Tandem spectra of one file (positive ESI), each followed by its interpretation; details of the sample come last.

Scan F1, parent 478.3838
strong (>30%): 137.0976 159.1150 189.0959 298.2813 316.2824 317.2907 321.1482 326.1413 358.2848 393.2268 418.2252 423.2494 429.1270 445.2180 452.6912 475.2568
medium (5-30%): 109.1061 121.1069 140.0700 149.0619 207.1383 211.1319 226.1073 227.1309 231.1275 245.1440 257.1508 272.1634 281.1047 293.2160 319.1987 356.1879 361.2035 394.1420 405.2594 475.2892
Tentative composition C29H52NO4+. This scan alone may not settle the call. Retention 4.6 min.

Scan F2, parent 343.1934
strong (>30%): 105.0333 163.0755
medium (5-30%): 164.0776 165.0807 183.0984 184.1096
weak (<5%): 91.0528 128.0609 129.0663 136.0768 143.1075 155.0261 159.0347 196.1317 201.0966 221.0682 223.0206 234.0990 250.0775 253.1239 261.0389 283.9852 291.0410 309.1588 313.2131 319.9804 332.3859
Tentative composition C21H27O4+. Confidence 0.88. Retention 1.3 min.
Annotated peaks: 183.0984 C10H15O3+ | 163.0755 C10H11O2+ | 105.0333 C7H5O+

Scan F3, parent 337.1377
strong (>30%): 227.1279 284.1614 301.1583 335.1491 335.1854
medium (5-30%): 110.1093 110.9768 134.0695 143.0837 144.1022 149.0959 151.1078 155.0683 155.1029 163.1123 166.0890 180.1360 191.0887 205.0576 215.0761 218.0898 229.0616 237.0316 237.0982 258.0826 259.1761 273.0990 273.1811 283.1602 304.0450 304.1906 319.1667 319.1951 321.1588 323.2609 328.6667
Tentative composition C19H22NaO4+. This ion alone may not settle the call. Retention 3.2 min.

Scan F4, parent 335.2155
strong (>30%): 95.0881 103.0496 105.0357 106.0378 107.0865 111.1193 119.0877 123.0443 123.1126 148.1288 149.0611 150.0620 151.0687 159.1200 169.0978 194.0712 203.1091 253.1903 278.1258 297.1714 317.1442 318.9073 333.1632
Tentative composition C18H32NaO4+. This ion alone may not settle the call. Retention 3.7 min.

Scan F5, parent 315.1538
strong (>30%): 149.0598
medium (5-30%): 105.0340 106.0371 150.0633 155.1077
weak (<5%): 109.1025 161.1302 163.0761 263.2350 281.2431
Tentative composition C17H24NaO4+. Confidence 0.54. Retention 5.3 min.
Candidates for C17H24O4 [M+Na]+, with the chance of each: 2-octanoyloxyethyl benzoate, CCCCCCCC(=O)OCCOC(=O)c1ccccc1 (0.19) | 2-(2-ethylhexanoyloxy)ethyl benzoate, CCCCC(CC)C(=O)OCCOC(=O)c1ccccc1 (0.05) | not listed (0.76)
Annotated peaks: 149.0598 C9H9O2+ | 105.0340 C7H5O+

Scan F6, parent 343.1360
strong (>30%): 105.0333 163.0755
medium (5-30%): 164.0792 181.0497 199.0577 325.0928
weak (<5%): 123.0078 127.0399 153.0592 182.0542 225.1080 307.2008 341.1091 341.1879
Tentative composition C17H19N4O4+. This scan alone may not settle the call. Confidence 0.60. Retention 2.9 min.
Annotated peaks: 163.0755 C10H11O2+ | 105.0333 C7H5O+

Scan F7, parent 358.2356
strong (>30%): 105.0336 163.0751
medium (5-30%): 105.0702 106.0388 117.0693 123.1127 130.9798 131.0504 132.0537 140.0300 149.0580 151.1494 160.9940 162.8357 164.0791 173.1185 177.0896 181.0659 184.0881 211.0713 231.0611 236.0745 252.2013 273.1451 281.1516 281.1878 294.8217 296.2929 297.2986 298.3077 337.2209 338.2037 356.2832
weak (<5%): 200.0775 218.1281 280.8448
Tentative composition C22H32NO3+. This scan alone may not settle the call. Confidence 0.82. Retention 5.7 min.
Candidates for C22H31NO3 [M+H]+, with the chance of each: oxybutynin, CCN(CC)CC#CCOC(=O)C(O)(c1ccccc1)C1CCCCC1 (0.12) | not listed (0.88)
Annotated peaks: 281.1878 C20H25O+ (C2H7NO2 lost) | 281.1516 C19H21O2+ (C3H11NO lost) | 273.1451 C17H21O3+ (C5H11N lost) | 181.0659 C13H9O+ | 177.0896 C11H13O2+ | 163.0751 C10H11O2+ | 149.0580 C9H9O2+ | 117.0693 C9H9+ | 105.0702 C8H9+ | 105.0336 C7H5O+

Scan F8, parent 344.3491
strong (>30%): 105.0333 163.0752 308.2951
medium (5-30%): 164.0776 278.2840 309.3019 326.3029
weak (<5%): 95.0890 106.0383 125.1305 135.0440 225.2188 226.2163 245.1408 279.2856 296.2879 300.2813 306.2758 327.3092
Tentative composition C21H46NO2+. This scan alone may not settle the call. Retention 5.2 min.

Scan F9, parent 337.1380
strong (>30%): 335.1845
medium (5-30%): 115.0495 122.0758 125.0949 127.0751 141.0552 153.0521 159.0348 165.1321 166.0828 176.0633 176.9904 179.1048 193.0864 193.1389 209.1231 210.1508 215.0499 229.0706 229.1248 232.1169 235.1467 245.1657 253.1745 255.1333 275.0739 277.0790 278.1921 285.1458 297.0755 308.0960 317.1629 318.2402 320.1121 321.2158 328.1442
Tentative composition C19H22NaO4+. This ion alone may not settle the call. Retention 3.8 min.

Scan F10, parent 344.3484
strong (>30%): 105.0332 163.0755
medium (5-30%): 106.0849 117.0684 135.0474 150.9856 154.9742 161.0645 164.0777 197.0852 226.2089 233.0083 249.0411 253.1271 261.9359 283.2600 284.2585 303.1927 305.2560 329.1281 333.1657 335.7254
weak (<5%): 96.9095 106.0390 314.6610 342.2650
Tentative composition C21H46NO2+. This scan alone may not settle the call. Retention 5.8 min.

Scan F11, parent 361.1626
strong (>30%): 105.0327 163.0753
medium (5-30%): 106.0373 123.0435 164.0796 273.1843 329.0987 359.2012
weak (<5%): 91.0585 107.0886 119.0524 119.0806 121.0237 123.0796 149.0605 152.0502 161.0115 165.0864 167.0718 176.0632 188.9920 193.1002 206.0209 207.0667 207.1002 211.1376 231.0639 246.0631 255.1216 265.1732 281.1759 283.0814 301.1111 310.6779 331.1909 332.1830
Tentative composition C20H25O6+. Confidence 0.82. Retention 3.7 min.
Annotated peaks: 273.1843 C18H25O2+ (C2O4 lost) | 163.0753 C10H11O2+ | 123.0435 C7H7O2+ | 105.0327 C7H5O+

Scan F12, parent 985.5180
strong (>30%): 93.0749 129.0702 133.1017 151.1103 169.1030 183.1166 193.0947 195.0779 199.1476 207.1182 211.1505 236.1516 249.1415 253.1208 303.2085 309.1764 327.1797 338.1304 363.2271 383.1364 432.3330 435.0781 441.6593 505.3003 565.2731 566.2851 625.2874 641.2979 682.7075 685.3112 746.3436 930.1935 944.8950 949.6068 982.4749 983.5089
Tentative composition C51H78NaO17+. This ion alone may not settle the call. Confidence 0.71. Retention 5.8 min.
Annotated peaks: 199.1476 C15H19+ | 183.1166 C14H15+ | 133.1017 C10H13+ | 129.0702 C10H9+

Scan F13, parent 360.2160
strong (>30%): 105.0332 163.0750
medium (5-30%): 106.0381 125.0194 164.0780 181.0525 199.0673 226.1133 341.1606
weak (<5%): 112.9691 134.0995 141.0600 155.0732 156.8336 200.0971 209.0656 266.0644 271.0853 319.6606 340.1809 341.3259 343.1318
Tentative composition C21H30NO4+. This ion alone may not settle the call. Confidence 0.61. Retention 1.5 min.
Annotated peaks: 163.0750 C10H11O2+ | 105.0332 C7H5O+

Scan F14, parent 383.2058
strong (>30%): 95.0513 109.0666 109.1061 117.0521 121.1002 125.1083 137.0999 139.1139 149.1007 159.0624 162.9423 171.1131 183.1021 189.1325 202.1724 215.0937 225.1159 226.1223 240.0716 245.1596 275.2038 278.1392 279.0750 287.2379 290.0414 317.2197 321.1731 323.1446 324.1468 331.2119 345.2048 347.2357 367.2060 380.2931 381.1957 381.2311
Tentative composition C20H31O7+. This ion alone may not settle the call. Retention 4.6 min.

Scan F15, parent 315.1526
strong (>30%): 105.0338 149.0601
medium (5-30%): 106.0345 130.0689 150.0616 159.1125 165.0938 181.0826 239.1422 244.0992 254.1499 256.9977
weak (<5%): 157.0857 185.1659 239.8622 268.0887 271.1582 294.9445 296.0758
Tentative composition C17H24NaO4+. Confidence 0.54. Retention 0.8 min.
Candidates for C17H24O4 [M+Na]+, with the chance of each: 2-octanoyloxyethyl benzoate, CCCCCCCC(=O)OCCOC(=O)c1ccccc1 (0.19) | 2-(2-ethylhexanoyloxy)ethyl benzoate, CCCCC(CC)C(=O)OCCOC(=O)c1ccccc1 (0.05) | not listed (0.76)
Annotated peaks: 239.1422 C17H19O+ (H5NaO3 lost) | 181.0826 C8H14NaO3+ | 157.0857 C8H13O3+ | 149.0601 C9H9O2+ | 105.0338 C7H5O+

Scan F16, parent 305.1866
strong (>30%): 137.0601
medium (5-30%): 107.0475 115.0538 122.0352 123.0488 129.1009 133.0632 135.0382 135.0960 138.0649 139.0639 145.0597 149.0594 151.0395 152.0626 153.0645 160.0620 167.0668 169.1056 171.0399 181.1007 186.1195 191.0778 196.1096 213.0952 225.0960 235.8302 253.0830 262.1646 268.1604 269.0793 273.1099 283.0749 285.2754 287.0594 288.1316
Tentative composition C17H25N2O3+. Confidence 0.58. Retention 2.1 min.
Candidates for C17H24N2O3 [M+H]+, with the chance of each: COc1cc(C2N3CC4(C)CN2CC(C)(C3)C4O)ccc1O (0.14) | not listed (0.86)
Annotated peaks: 196.1096 C14H14N+ | 181.1007 C14H13+ | 153.0645 C7H9N2O2+ | 151.0395 C8H7O3+ | 149.0594 C9H9O2+ | 145.0597 C5H9N2O3+ | 137.0601 C8H9O2+ | 133.0632 C9H9O+ | 129.1009 C6H13N2O+ | 115.0538 C9H7+ | 107.0475 C7H7O+

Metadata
Organism: Homo sapiens
Instrument: maXis
Study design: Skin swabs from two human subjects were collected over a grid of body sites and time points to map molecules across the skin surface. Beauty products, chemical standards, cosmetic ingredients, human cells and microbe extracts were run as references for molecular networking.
Material: skin swab
Dataset: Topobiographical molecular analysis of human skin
